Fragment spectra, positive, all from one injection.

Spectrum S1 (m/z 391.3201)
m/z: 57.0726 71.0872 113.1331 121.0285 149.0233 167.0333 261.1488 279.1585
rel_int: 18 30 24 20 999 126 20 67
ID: C25H43O3+; most likely C25H42O3 as [M+H]+. No structure assigned. It comes off at 11.2 min.

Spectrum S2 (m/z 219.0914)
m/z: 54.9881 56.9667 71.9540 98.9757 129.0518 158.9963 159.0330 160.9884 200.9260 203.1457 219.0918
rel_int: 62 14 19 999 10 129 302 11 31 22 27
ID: Likely metal adduct ion. It comes off at 11.4 min.

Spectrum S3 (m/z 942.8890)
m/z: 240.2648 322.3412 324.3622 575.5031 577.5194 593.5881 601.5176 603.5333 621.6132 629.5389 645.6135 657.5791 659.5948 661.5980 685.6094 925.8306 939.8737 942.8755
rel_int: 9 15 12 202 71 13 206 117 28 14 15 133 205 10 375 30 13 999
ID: C61H116NO5+; most likely C61H112O5 as [M+NH4]+. No structure assigned. Class: Glycerolipids. It comes off at 11.5 min.
Fragment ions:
m/z 575.5031 C37H67O4+
m/z 577.5194 C37H69O4+
m/z 601.5176 C39H69O4+
m/z 603.5333 C39H71O4+
m/z 657.5791 C43H77O4+
m/z 659.5948 C43H79O4+
m/z 685.6094 C45H81O4+
m/z 942.8755 C61H116NO5+ (precursor)

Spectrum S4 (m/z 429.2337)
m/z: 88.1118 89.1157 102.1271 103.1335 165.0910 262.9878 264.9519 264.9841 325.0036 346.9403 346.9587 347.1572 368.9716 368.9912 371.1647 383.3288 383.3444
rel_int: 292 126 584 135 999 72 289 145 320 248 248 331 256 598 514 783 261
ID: Small ions: 102.1271 C6H16N+, 88.1118 C5H14N+. No confident formula. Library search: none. It comes off at 12.0 min.

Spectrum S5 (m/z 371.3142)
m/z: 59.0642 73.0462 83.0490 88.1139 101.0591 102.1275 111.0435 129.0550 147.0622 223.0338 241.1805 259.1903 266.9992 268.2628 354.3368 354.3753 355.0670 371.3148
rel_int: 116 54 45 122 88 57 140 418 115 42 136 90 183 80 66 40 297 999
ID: C22H43O4+; most likely C22H42O4 as [M+H]+. No structure assigned. It comes off at 12.4 min.

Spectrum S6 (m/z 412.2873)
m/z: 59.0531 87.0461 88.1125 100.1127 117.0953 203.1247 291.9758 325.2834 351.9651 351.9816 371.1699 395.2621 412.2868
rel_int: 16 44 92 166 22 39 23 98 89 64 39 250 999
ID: Neutral losses: NH3 to 395.2621. Small ions: 100.1127 C6H14N+, 88.1125 C5H14N+. No confident formula. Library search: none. It comes off at 13.4 min.

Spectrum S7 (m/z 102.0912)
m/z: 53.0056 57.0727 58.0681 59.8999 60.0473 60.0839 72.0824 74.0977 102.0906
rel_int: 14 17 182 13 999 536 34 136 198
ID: Ion formula probably C5H12NO+. It comes off at 13.5 min.

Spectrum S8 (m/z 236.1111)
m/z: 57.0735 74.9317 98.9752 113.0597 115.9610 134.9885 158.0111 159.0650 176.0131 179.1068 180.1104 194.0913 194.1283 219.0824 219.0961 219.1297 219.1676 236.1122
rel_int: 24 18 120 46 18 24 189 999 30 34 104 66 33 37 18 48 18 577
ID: [M+NH4]+ of C9H14O6; probably triacetin, CC(=O)OCC(COC(C)=O)OC(C)=O or a near isomer. It comes off at 14.0 min.
Fragment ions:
m/z 113.0597 C6H9O2+ loss of C3H9NO4
m/z 159.0650 C7H11O4+ loss of C2H7NO2
m/z 236.1122 C9H18NO6+ (precursor)
Ranked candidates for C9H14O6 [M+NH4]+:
triacetin, CC(=O)OCC(COC(C)=O)OC(C)=O: 0.40
not listed: 0.60

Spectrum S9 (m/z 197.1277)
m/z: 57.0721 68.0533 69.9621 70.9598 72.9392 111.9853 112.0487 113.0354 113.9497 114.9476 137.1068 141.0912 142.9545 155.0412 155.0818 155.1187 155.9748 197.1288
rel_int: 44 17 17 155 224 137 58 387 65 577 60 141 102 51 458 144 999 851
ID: Ion formula probably C10H17N2O2+. The call may need more than this one scan. It comes off at 14.5 min.

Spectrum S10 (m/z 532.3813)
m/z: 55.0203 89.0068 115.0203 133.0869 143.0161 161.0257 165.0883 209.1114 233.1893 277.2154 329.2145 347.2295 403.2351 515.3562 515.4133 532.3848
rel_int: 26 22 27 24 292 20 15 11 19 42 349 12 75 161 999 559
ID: Ion formula probably C28H54NO8+. It comes off at 15.1 min.

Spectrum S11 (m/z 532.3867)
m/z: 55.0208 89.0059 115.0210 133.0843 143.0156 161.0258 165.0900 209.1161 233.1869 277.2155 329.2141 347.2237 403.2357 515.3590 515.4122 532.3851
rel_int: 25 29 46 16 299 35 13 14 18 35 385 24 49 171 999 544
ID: Ion formula probably C28H54NO8+. It comes off at 17.2 min.

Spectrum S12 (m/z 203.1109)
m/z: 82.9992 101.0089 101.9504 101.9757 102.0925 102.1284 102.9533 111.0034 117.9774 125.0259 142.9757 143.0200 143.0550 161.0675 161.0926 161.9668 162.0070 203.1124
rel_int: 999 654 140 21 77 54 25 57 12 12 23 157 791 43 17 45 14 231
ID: No confident formula. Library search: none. It comes off at 17.7 min.

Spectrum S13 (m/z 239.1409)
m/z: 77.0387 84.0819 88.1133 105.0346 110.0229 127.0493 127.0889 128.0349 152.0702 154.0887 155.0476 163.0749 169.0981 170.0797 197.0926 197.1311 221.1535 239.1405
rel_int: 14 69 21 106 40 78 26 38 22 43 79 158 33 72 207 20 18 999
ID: Small ions: 128.0349 C5H6NO3+, 88.1133 C5H14N+, 84.0819 C5H10N+, 77.0387 C6H5+. No confident formula. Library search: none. It comes off at 17.9 min.

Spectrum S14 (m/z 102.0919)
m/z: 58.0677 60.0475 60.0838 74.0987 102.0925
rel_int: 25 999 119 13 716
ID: Ion formula probably C5H12NO+. Some main peaks are unassigned, so the spectrum may be mixed. It comes off at 17.9 min.

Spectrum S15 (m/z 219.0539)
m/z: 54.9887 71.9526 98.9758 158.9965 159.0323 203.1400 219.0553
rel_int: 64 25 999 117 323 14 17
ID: Likely metal adduct ion. It comes off at 18.0 min.

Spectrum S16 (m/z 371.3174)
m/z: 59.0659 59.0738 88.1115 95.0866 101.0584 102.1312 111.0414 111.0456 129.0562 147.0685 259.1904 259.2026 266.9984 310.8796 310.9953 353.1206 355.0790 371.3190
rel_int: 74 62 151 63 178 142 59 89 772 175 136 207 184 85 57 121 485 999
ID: The ion is C22H43O4+. A better scan would help confirm this. It comes off at 18.1 min.

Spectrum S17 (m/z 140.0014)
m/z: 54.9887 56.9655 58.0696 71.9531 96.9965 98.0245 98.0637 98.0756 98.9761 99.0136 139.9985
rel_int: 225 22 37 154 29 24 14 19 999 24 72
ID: Likely inorganic or metal-containing ion. It comes off at 18.5 min.

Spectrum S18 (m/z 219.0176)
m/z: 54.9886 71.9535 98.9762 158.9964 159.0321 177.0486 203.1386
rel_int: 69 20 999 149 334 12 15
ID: Likely metal adduct ion. It comes off at 18.6 min.

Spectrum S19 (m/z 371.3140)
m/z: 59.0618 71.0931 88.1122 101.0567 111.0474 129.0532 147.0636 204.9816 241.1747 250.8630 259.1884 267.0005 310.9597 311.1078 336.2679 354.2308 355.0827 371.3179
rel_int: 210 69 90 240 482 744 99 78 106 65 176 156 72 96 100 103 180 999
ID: The ion is C22H43O4+. It comes off at 18.7 min.

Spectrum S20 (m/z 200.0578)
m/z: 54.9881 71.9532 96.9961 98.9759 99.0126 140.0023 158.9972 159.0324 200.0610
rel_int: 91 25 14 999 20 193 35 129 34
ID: Reads as calcium adduct ion (CaC7H14NO3+). It comes off at 18.8 min.

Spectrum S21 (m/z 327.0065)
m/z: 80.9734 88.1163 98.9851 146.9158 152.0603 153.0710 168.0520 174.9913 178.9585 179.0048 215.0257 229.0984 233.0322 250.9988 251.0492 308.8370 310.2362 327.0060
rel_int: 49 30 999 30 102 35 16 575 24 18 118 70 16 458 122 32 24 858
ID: C9H19Cl3O4P+; most likely C9H18Cl3O4P as [M+H]+. No structure assigned. It comes off at 18.8 min.

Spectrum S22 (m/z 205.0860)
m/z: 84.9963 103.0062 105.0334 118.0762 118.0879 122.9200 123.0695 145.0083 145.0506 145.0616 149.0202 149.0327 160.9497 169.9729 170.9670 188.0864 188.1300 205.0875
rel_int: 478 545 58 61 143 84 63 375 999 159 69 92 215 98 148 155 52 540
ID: Reads as calcium adduct ion (CaC6H17N2O3+). A better scan would help confirm this. It comes off at 18.8 min.

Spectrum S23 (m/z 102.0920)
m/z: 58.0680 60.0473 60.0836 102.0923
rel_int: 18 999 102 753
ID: Ion formula probably C5H12NO+. It comes off at 18.9 min.

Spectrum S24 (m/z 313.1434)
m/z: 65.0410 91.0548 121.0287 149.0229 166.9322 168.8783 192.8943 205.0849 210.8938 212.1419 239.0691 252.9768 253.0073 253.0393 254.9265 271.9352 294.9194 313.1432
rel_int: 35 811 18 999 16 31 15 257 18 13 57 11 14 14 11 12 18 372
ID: [M+H]+ of C19H20O4; probably Benzyl butyl phthalate, CCCCOC(=O)c1ccccc1C(=O)OCc1ccccc1 or a near isomer. Class: Benzene and substituted derivatives. It comes off at 18.9 min.
Fragment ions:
m/z 91.0548 C7H7+
m/z 149.0229 C8H5O3+ loss of C11H16O
m/z 205.0849 C12H13O3+ loss of C7H8O
m/z 239.0691 C15H11O3+ loss of C4H10O
m/z 313.1432 C19H21O4+ (precursor)
Ranked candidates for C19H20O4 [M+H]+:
Benzyl butyl phthalate, CCCCOC(=O)c1ccccc1C(=O)OCc1ccccc1: 0.45
not listed: 0.55

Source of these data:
Species named by the depositors: Homo sapiens
Study design: Obese subfertile women underwent a very low energy diet with liquid meal replacement or standard dietary counseling and education. Plasma was profiled before and after the intervention to assess metabolic effects of weight reduction.
Title: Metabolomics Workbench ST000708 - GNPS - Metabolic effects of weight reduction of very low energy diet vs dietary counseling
